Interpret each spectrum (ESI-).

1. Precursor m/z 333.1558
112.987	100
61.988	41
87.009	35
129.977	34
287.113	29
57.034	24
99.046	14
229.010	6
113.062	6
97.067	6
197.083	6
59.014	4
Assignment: Best ion formula, uncertain: C15H25O8-. This spectrum alone may not be enough to confirm it. The spectrum may be mixed. RT = 15.0 min CE 30.

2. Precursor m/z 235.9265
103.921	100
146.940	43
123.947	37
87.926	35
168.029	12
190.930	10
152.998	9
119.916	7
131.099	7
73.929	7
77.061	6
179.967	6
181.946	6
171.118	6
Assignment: Reads as inorganic or metal-containing ion. (p = 0.80). RT = 15.0 min CE 30.

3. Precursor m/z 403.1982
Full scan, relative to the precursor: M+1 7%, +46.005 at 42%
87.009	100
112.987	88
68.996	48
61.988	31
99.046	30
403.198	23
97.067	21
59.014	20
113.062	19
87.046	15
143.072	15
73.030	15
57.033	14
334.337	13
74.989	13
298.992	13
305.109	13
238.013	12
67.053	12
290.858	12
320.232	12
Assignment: Best ion formula, uncertain: C19H31O9-. This spectrum alone may not be enough to confirm it. RT = 14.9 min CE 30.

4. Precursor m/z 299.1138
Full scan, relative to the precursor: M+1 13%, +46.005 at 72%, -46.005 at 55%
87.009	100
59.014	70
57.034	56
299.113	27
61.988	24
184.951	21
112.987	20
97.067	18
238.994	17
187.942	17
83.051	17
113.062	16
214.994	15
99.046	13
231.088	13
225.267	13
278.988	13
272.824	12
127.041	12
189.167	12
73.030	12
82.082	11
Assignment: Best ion formula, uncertain: C14H19O7-. A better scan would help confirm this. (p = 0.79). RT = 14.9 min CE 30.
Fragment ions: 57.034: C3H5O-; 59.014: C2H3O2-; 73.030: C3H5O2-; 83.051: C5H7O-; 87.009: C3H3O3-; 97.067: C6H9O-; 113.062: C6H9O2-; 231.088: C10H15O6- (loss of C4H4O); 299.113: C14H19O7- precursor

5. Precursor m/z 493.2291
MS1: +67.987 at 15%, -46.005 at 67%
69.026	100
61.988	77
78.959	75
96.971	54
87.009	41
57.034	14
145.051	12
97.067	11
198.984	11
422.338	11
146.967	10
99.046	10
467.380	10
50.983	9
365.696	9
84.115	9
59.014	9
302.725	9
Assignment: By mass alone: 87.009 C3H3O3-, 59.014 C2H3O2-, 57.034 C3H5O-. No formula scored well. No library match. RT = 15.0 min CE 30.

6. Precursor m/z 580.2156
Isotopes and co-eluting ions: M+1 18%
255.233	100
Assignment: Candidate ion formulas, none certain: C24H39NO13P- (score 0.49, explains 84%). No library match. RT = 14.6 min CE 30.

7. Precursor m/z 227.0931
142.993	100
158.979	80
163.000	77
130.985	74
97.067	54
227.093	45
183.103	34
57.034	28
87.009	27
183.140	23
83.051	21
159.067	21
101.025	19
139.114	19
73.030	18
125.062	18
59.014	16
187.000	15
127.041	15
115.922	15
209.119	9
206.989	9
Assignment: The ion is C11H15O5-. Another ion of the same compound would help confirm this. The spectrum may be mixed. RT = 14.5 min CE 30.

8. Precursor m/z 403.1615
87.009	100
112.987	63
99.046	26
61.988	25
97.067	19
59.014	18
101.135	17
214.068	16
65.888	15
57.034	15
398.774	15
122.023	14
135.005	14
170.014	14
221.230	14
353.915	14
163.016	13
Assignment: Best ion formula, uncertain: C18H27O10-. This spectrum alone may not be enough to confirm it. The spectrum may be mixed. RT = 14.7 min CE 30.

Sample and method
Organism or sample type: Homo sapiens
Instrument: Thermo Q Exactive Orbitrap
Strain: MiaPaCa-2
Material: pancreatic cancer cells
Extract: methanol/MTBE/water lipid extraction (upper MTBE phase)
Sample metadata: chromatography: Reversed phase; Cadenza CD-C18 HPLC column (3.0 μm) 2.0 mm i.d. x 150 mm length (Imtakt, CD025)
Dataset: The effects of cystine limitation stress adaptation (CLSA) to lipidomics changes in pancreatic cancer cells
